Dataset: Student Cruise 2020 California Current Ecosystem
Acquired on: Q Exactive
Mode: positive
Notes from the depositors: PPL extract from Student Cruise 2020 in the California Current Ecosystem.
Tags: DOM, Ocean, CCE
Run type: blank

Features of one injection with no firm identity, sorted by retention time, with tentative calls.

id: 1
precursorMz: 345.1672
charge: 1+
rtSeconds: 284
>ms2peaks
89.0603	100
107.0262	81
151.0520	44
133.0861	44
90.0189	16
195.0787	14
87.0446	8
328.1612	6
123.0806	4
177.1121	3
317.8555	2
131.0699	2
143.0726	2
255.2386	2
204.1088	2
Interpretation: Tentatively OCCOCCOCCOCCOCCOCCOCCCl (C14H29ClO7, [M+H]+). Likely class: Organooxygen compounds. Confidence 0.56.
Chance of each structure for C14H29ClO7 [M+H]+: 0.56 OCCOCCOCCOCCOCCOCCOCCCl | 0.44 something else
Peaks: 195.0787 = C8H16ClO3+ loss of C6H14O4 | 151.0520 = C6H12ClO2+ loss of C8H18O5 | 133.0861 = C6H13O3+ | 107.0262 = C4H8ClO+ | 89.0603 = C4H9O2+ | 87.0446 = C4H7O2+

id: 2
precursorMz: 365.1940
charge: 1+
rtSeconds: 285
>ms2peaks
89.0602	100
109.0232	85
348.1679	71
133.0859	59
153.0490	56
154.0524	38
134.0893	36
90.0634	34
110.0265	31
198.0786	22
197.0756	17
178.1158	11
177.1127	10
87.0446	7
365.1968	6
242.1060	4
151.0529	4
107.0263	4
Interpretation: Losses from the precursor: NH3 to 348.1679. Low-mass fragments fit 133.0859 C6H13O3+, 89.0602 C4H9O2+, 87.0446 C4H7O2+. Formula: undetermined. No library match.

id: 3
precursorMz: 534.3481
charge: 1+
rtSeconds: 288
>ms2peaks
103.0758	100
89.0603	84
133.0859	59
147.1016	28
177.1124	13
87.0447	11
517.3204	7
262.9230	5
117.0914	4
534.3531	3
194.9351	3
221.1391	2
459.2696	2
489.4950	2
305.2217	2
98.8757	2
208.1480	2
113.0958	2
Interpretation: Likely COCCOCCOCCOCCOCCOCCOCCOCCOCCOCCOCCO (C23H48O12, [M+NH4]+). Likely class: Organooxygen compounds. Confidence 0.77.
Chance of each structure for C23H48O12 [M+NH4]+: 0.77 COCCOCCOCCOCCOCCOCCOCCOCCOCCOCCOCCO | 0.23 something else
Peaks: 534.3531 = C23H52NO12+ (precursor) | 177.1124 = C8H17O4+ | 147.1016 = C7H15O3+ from *CCOCCOCCOC | 133.0859 = C6H13O3+ | 103.0758 = C5H11O2+ from *CCOCCOC | 89.0603 = C4H9O2+ | 87.0447 = C4H7O2+

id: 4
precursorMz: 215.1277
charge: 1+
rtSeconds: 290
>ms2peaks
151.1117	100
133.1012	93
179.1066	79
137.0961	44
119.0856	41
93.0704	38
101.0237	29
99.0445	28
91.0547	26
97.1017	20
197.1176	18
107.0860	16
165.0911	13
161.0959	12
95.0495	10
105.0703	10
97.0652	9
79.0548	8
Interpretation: A weak lead: FA 11:2;O2, C11H18O4, [M+H]+. Confidence 0.58.
Peaks: 197.1176 = C11H17O3+ loss of H2O | 179.1066 = C11H15O2+ loss of 2 H2O | 165.0911 = C10H13O2+ loss of CH6O2 | 161.0959 = C11H13O+ loss of 3 H2O | 151.1117 = C10H15O+ loss of CH2O2 + H2O | 137.0961 = C9H13O+ loss of C2H6O3 | 133.1012 = C10H13+ loss of CH6O4 | 119.0856 = C9H11+ loss of C2H8O4 | 107.0860 = C8H11+ loss of C3H8O4 | 105.0703 = C8H9+ loss of C3H10O4 | 101.0237 = C4H5O3+ loss of C7H14O | 99.0445 = C5H7O2+ loss of C6H12O2 | 97.1017 = C7H13+ loss of C4H6O4 | 97.0652 = C6H9O+ loss of C5H10O3 | 95.0495 = C6H7O+ loss of C5H12O3 | 93.0704 = C7H9+ loss of C4H10O4 | 91.0547 = C7H7+ loss of C4H12O4 | 79.0548 = C6H7+ loss of C5H12O4

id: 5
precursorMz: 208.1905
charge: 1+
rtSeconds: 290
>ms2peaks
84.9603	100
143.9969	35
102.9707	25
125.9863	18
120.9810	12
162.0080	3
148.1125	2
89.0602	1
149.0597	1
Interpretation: Best ion formula, uncertain: C10H26NO3+. This spectrum alone may not be enough to confirm it. Some main peaks are unassigned, so the spectrum may be mixed.

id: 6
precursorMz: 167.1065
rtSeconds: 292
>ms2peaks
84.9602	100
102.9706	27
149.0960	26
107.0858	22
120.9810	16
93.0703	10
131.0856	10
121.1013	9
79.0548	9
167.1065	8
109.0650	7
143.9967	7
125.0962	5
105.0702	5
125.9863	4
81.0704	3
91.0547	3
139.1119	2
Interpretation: The ion is C10H15O2+. Possibly formed in the source. Some main peaks are unassigned, so the spectrum may be mixed.

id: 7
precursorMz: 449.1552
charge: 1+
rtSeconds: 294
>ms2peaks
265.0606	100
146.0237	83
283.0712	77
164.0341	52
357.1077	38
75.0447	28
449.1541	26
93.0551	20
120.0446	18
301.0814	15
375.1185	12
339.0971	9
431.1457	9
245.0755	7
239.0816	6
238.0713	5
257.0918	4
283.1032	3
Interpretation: Low-mass fragments fit 93.0551 C3H9O3+, 75.0447 C3H7O2+. Formula: undetermined. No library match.

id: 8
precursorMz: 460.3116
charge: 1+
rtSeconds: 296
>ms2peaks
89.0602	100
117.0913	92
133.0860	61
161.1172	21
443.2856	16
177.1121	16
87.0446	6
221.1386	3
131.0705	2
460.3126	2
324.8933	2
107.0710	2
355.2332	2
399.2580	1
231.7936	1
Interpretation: Likely PEG-10EO, CCOCCOCCOCCOCCOCCOCCOCCOCCOCCO (C20H42O10, [M+NH4]+). Likely class: Organooxygen compounds. Confidence 0.73.
Chance of each structure for C20H42O10 [M+NH4]+: 0.73 PEG-10EO, CCOCCOCCOCCOCCOCCOCCOCCOCCOCCO | 0.27 something else
Peaks: 460.3126 = C20H46NO10+ (precursor) | 443.2856 = C20H43O10+ loss of NH3 | 177.1121 = C8H17O4+ | 161.1172 = C8H17O3+ from *CCOCCOCCOCC | 133.0860 = C6H13O3+ | 117.0913 = C6H13O2+ from *CCOCCOCC | 89.0602 = C4H9O2+ | 87.0446 = C4H7O2+
